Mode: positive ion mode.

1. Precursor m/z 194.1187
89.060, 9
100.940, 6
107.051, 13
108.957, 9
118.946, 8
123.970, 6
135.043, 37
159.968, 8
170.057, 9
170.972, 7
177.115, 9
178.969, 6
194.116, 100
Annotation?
Best ion formula, uncertain: C11H16NO2+. A better scan would help confirm this. tR 0.6 min.

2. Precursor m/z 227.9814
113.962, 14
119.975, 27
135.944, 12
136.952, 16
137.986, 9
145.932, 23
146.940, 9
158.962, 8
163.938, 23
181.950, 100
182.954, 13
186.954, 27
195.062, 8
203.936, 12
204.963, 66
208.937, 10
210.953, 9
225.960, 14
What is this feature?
Reads as inorganic or metal-containing ion. Confidence 0.80. tR 1.5 min.

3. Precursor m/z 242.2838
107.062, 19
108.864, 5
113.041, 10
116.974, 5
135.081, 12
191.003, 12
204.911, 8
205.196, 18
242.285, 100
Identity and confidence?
Best ion formula, uncertain: C16H36N+. tR 3.6 min.

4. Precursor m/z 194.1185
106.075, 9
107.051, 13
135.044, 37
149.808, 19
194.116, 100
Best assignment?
Best ion formula, uncertain: C11H16NO2+. A better scan would help confirm this. tR 5.2 min.

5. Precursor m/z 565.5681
137.082, 3
162.904, 3
178.136, 2
281.294, 19 <C18H37N2+>
282.280, 60 <C18H36NO+>
283.281, 16
299.306, 45 <C18H39N2O+>
300.058, 2
300.312, 5
309.327, 19 <C20H41N2+>
310.311, 65 <C20H40NO+>
311.309, 12
327.339, 36 <C20H43N2O+>
328.337, 9
329.344, 2
444.376, 3
547.578, 2
565.566, 100 <C36H73N2O2+ precursor>
Which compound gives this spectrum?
Likely N-[2-(hexadecanoylamino)ethyl]octadecanamide, CCCCCCCCCCCCCCCCCC(=O)NCCNC(=O)CCCCCCCCCCCCCCC or a close isomer (C36H72N2O2, [M+H]+). Confidence 0.72. tR 7.4 min.
Possible structures for C36H72N2O2 [M+H]+ (probability): 0.72 N-[2-(hexadecanoylamino)ethyl]octadecanamide, CCCCCCCCCCCCCCCCCC(=O)NCCNC(=O)CCCCCCCCCCCCCCC; 0.28 none of these

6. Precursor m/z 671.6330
85.100, 13 <C6H13+>
95.083, 18
97.100, 13 <C7H13+>
109.101, 17 <C8H13+>
111.118, 14
135.116, 27 <C10H15+>
149.132, 19 <C11H17+>
151.147, 16
163.149, 12
191.180, 15 <C14H23+>
265.253, 30 <C18H33O+>
282.281, 18
283.265, 100 <C18H35O2+>
371.369, 62 <C27H47+>
372.368, 22
650.648, 39
668.657, 36
669.663, 13
What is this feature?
Best ion formula, uncertain: C45H83O3+. Confidence 0.58. tR 8.4 min.
Possible structures for C45H82O3 [M+H]+ (probability): 0.17 CCCCCCC(O)CCCCCCCCCCC(=O)OC1CCC2(C)C(CCC3C2CCC2(C)C(C(C)CCCC(C)C)CCC32)C1; 0.03 CCCCCCC(O)CCCCCCCCCCC(=O)OCC(C)CCCC(C)C1CCC2C3CCC4CCCCC4(C)C3CCC12C (in silico); 0.80 none of these

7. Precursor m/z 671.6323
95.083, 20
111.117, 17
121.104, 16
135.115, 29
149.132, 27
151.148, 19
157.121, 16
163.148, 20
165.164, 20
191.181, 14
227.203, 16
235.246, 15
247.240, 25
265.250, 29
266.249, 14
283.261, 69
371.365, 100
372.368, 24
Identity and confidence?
Unassigned. tR 9.0 min.

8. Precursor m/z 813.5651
405.207, 8 <C27H25N4+>
406.215, 5 <C29H28NO+>
419.225, 8 <C28H27N4+>
420.226, 5 <C25H30N3O3+>
433.205, 7
433.239, 9 <C29H29N4+>
434.248, 5 <C31H32NO+>
435.254, 14 <C29H31N4+>
447.221, 14 <C31H29NO2+•>
448.226, 5
461.234, 12 <C30H29N4O+>
506.230, 4
507.274, 9 <C32H35N4O2+>
519.245, 4
534.263, 25 <C33H34N4O3+•>
535.269, 81 <C33H35N4O3+>
536.275, 24
813.566, 100 <C53H73N4O3+ precursor>
What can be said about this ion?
[M+H]+ of C53H72N4O3; a weak lead is C=CC1=C(C)C2=NC1=CC1=NC(=CC3=C(C)C4=C(O)CC(=C5NC(=C2)C(C)C5CCC(=O)OCC=C(C)CCCC(C)CCCC(C)CCCC(C)C)C4=N3)C(CC)=C1C or something close to it. Confidence 0.54. tR 9.2 min.
Possible structures for C53H72N4O3 [M+H]+ (probability): 0.54 C=CC1=C(C)C2=NC1=CC1=NC(=CC3=C(C)C4=C(O)CC(=C5NC(=C2)C(C)C5CCC(=O)OCC=C(C)CCCC(C)CCCC(C)CCCC(C)C)C4=N3)C(CC)=C1C; 0.46 none of these

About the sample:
Instrument: maXis
Study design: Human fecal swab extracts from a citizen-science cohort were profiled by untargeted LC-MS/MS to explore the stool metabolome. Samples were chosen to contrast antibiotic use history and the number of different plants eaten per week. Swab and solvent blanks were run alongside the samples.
Run type: blank
Project: AMG 500 09202016
